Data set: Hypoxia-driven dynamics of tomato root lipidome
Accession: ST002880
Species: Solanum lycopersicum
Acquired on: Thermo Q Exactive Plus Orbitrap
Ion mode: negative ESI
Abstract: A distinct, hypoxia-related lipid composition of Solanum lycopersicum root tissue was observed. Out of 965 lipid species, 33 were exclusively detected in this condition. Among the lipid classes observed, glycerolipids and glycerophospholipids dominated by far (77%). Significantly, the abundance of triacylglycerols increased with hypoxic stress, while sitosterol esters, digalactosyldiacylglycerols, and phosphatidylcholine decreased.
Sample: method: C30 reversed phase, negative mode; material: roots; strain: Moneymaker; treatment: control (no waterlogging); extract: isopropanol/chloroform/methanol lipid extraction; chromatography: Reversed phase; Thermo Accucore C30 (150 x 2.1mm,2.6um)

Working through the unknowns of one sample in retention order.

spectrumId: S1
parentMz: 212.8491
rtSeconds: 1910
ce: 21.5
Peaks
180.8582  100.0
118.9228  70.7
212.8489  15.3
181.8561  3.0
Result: Likely inorganic or metal-containing ion. Estimated probability 0.80. The spectrum may be mixed.

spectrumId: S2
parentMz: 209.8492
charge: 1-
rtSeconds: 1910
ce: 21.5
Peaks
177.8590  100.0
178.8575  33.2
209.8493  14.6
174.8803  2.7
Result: Likely inorganic or metal-containing ion. Estimated probability 0.80.

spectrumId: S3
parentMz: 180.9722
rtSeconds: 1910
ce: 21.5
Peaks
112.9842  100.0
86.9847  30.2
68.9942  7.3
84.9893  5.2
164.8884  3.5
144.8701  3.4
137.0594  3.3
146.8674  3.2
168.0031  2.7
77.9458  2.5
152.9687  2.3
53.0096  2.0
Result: Likely inorganic or metal-containing ion. Estimated probability 0.80.

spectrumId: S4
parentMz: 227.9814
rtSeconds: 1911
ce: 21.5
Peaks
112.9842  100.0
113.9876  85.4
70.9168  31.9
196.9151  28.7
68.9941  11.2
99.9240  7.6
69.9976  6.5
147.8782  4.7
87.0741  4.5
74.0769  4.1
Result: Likely inorganic or metal-containing ion. Estimated probability 0.80.

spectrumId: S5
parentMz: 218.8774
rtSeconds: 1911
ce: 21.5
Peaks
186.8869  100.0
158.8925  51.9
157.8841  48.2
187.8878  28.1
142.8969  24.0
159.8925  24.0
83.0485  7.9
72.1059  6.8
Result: Likely inorganic or metal-containing ion. Estimated probability 0.80.

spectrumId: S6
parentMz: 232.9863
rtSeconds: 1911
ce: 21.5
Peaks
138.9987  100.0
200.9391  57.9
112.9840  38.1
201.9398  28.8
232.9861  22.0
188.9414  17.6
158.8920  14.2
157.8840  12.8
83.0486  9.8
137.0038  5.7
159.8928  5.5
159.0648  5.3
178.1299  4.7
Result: Likely inorganic or metal-containing ion. Estimated probability 0.80. The spectrum may be mixed.

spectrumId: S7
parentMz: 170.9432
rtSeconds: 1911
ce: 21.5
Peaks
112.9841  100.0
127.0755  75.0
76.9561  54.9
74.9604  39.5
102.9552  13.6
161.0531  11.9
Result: Likely inorganic or metal-containing ion. Estimated probability 0.80. The spectrum may be mixed.

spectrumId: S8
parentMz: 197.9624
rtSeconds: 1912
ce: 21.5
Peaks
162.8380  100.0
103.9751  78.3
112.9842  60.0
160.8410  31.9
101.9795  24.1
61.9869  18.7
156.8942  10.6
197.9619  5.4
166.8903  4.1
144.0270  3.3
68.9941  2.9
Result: Likely inorganic or metal-containing ion. Estimated probability 0.80. The spectrum may be mixed.

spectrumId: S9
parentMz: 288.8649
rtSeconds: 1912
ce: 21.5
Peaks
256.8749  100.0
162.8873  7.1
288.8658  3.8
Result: Likely inorganic or metal-containing ion. Estimated probability 0.80.

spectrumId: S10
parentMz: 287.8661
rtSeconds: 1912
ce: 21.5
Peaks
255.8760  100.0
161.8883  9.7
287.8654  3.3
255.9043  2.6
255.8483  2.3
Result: Likely inorganic or metal-containing ion. This scan alone may not settle the call. Estimated probability 0.78.

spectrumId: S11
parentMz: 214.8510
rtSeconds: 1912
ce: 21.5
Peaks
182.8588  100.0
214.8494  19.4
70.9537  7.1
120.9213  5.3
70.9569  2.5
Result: Likely inorganic or metal-containing ion. This scan alone may not settle the call. Estimated probability 0.78. The spectrum may be mixed.

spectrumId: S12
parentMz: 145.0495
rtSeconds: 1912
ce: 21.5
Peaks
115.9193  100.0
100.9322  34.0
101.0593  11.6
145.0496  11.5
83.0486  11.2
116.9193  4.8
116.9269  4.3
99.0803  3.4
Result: Likely inorganic or metal-containing ion. Estimated probability 0.80. The spectrum may be mixed.

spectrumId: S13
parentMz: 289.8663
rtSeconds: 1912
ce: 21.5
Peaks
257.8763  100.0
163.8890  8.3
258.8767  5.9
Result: Likely inorganic or metal-containing ion. This scan alone may not settle the call. Estimated probability 0.78.

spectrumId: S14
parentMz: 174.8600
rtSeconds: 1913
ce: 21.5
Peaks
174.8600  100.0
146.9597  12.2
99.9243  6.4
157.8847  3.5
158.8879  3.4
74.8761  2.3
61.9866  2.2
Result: Likely inorganic or metal-containing ion. Estimated probability 0.80.

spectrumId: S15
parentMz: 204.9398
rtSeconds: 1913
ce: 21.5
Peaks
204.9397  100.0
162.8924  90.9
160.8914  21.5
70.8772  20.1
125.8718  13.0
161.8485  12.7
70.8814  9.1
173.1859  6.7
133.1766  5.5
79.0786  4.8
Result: Likely inorganic or metal-containing ion. Estimated probability 0.80.
